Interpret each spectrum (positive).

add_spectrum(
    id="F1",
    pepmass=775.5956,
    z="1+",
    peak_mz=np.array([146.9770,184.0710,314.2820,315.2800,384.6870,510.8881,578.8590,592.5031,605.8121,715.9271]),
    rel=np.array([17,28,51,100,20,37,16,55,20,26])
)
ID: Lipid PC 34:2 (C42H80NO8P, [M+NH4]+); chains and positions are not fixed. Eluted at 2965 s.

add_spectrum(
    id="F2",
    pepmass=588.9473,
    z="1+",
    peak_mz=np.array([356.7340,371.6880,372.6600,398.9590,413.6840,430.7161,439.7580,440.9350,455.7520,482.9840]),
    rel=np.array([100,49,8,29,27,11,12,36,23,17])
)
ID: Likely inorganic or metal-containing ion. Eluted at 2966 s.

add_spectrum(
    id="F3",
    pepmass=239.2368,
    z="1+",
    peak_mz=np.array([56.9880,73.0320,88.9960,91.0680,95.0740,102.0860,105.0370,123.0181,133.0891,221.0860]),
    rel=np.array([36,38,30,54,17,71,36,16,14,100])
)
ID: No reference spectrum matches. No formula scored well. Eluted at 2966 s.

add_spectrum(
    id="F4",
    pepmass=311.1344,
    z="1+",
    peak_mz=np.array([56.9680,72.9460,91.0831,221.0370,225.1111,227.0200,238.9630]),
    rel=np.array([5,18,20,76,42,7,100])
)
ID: Likely siloxane background ion. A better scan would help confirm this. Eluted at 2965 s.

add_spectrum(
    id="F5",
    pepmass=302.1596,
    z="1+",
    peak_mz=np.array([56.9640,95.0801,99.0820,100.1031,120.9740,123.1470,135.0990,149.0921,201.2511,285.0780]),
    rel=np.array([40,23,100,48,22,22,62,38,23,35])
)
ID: Composition C14H24NO6+; not identified further. A better scan would help confirm this. Some main peaks are unassigned, so the spectrum may be mixed. Eluted at 2964 s.

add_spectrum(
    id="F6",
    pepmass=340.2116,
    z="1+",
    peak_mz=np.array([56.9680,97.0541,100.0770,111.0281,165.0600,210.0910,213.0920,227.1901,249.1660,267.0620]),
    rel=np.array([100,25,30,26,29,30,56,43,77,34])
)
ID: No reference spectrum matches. No formula scored well. Eluted at 2966 s.

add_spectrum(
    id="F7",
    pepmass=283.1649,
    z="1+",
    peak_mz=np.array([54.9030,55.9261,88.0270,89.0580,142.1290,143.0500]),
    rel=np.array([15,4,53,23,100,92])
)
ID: Ion formula probably C14H23N2O4+. A better scan would help confirm this. Eluted at 2967 s.

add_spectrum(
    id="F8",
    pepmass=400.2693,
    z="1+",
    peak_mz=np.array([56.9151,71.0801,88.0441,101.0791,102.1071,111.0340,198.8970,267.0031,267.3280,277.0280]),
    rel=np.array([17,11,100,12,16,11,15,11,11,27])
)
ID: Ion formula probably C21H38NO6+. A better scan would help confirm this. Some main peaks are unassigned, so the spectrum may be mixed. Eluted at 2965 s.

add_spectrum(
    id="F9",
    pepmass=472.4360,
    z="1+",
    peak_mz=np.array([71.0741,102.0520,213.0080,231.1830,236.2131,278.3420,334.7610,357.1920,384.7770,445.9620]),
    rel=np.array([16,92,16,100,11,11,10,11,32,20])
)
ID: Ion formula probably C28H58NO4+. Eluted at 2967 s.

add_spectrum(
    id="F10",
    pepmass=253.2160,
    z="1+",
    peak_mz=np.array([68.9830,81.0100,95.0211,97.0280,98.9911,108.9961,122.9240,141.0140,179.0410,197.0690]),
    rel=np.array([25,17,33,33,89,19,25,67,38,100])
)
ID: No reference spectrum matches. No formula scored well. Eluted at 2967 s.

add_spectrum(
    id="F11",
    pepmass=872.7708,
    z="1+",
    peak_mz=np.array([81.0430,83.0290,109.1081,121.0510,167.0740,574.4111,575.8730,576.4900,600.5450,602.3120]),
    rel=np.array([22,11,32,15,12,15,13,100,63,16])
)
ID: Ion formula probably C55H102NO6+. Some main peaks are unassigned, so the spectrum may be mixed. Eluted at 2964 s.

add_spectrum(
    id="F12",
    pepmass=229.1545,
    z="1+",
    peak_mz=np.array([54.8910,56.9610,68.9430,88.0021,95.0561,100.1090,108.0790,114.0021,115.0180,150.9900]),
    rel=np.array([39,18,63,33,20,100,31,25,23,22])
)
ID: Ion formula probably C11H21N2O3+. A better scan would help confirm this. Eluted at 2965 s.

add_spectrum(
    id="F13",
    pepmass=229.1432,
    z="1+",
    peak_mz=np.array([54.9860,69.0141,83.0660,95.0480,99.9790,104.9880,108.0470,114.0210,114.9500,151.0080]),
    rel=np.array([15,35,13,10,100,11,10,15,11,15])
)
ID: Ion formula probably C12H21O4+. This ion alone may not settle the call. Eluted at 2964 s.

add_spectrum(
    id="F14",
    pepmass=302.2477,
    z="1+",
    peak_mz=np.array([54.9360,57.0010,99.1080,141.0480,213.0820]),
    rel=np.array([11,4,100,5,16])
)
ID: Ion formula probably C20H32NO+. Some main peaks are unassigned, so the spectrum may be mixed. Eluted at 2967 s.

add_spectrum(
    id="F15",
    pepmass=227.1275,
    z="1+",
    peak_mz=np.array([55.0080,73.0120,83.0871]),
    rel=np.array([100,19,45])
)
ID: Composition C12H19O4+; not identified further. A better scan would help confirm this. Some main peaks are unassigned, so the spectrum may be mixed. Eluted at 2966 s.

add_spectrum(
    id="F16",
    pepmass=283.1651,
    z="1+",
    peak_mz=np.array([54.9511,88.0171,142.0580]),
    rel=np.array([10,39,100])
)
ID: Ion formula probably C14H23N2O4+. A better scan would help confirm this. Some main peaks are unassigned, so the spectrum may be mixed. Eluted at 2965 s.

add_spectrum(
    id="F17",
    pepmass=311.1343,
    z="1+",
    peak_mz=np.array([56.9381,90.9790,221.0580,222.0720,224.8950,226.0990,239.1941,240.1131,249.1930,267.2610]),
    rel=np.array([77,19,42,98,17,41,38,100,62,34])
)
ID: Likely siloxane background ion. A better scan would help confirm this. Eluted at 2966 s.

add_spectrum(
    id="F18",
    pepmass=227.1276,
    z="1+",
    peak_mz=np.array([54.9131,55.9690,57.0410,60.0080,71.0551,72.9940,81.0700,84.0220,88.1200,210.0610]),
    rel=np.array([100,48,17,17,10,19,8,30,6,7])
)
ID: Composition C12H19O4+; not identified further. A better scan would help confirm this. Some main peaks are unassigned, so the spectrum may be mixed. Eluted at 2967 s.

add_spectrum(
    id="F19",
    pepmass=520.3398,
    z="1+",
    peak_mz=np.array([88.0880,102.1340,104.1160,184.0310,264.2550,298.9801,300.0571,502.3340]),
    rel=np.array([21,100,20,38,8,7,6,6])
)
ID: Ion formula probably C26H51NO7P+. Some main peaks are unassigned, so the spectrum may be mixed. Eluted at 2967 s.

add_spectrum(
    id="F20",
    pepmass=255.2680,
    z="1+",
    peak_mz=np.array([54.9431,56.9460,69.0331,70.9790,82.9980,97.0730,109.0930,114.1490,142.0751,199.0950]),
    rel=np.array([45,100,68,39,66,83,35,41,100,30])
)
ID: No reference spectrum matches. No formula scored well. Eluted at 2965 s.

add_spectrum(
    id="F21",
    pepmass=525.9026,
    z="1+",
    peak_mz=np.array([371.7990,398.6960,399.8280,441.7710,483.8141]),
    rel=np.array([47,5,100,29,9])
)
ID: Likely inorganic or metal-containing ion. Eluted at 2963 s.

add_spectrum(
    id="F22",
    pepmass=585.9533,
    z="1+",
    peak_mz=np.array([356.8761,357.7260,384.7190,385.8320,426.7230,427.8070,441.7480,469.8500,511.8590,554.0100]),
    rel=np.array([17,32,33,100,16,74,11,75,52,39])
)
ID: Likely inorganic or metal-containing ion. Eluted at 2966 s.

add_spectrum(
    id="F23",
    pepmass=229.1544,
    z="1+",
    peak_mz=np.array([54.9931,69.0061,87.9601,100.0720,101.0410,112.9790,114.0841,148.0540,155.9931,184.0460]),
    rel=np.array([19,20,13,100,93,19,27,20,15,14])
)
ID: Ion formula probably C11H21N2O3+. A better scan would help confirm this. Some main peaks are unassigned, so the spectrum may be mixed. Eluted at 2968 s.

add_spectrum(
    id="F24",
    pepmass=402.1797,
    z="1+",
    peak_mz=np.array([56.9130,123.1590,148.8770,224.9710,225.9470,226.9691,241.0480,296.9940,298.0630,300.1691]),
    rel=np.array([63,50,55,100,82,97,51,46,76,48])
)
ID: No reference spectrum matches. No formula scored well. Eluted at 2967 s.

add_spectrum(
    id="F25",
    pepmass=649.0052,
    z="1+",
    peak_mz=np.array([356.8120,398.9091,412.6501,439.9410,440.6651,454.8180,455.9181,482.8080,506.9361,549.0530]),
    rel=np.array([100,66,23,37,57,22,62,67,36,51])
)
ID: Likely inorganic or metal-containing ion. Eluted at 2966 s.

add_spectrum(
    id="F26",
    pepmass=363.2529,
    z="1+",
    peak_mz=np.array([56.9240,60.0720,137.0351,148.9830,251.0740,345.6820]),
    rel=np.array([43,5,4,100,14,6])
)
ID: Ion formula probably C22H35O4+. Some main peaks are unassigned, so the spectrum may be mixed. Eluted at 2964 s.

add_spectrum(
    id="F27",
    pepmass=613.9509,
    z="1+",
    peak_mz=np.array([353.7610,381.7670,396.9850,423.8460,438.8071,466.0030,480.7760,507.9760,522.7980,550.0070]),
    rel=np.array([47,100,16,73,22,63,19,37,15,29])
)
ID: Likely inorganic or metal-containing ion. Eluted at 2963 s.

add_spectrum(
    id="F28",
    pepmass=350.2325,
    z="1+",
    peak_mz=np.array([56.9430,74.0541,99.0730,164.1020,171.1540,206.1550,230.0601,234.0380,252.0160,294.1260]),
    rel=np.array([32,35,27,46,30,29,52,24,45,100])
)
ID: Ion formula probably C20H32NO4+. Some main peaks are unassigned, so the spectrum may be mixed. Eluted at 2968 s.

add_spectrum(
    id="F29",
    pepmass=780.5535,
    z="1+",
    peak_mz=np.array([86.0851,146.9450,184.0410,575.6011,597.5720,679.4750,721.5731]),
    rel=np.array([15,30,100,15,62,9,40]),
    ann=["","CHNaO5P+","","","","",""]
)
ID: Probably PC 34:2, C42H80NO8P, as [M+Na]+. This ion alone may not settle the call. Eluted at 2965 s.

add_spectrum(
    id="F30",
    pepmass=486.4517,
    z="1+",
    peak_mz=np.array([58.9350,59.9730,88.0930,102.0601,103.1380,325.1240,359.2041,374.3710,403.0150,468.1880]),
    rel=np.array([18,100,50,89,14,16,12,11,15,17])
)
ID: Ion formula probably C29H60NO4+. Some main peaks are unassigned, so the spectrum may be mixed. Eluted at 2964 s.

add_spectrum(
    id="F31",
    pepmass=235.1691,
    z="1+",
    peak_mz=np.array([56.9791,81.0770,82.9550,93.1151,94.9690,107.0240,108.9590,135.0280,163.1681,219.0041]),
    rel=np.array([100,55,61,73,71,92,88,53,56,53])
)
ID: Ion formula probably C15H23O2+. Some main peaks are unassigned, so the spectrum may be mixed. Eluted at 2966 s.

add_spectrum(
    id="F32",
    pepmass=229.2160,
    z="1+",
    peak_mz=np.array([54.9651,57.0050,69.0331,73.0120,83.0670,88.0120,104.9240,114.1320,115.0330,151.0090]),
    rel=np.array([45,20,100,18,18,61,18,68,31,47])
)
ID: Ion formula probably C14H29O2+. Eluted at 2967 s.

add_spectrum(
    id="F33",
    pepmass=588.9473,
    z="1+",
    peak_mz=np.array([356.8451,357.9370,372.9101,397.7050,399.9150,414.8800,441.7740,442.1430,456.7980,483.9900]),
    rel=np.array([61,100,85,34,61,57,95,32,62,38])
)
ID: Likely inorganic or metal-containing ion. Eluted at 2968 s.

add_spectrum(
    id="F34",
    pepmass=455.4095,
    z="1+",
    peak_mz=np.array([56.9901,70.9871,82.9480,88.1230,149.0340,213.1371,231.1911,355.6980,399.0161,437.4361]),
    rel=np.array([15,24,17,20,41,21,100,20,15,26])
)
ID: Ion formula probably C28H55O4+. This ion alone may not settle the call. Some main peaks are unassigned, so the spectrum may be mixed. Eluted at 2963 s.

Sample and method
Organism or sample type: Homo sapiens
Mass spectrometer: Orbitrap Eclipse
Study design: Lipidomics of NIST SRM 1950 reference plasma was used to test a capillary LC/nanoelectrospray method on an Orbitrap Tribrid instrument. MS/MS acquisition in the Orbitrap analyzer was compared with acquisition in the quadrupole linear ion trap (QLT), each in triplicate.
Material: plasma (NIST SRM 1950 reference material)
Method: MS/MS in quadrupole linear ion trap
Project: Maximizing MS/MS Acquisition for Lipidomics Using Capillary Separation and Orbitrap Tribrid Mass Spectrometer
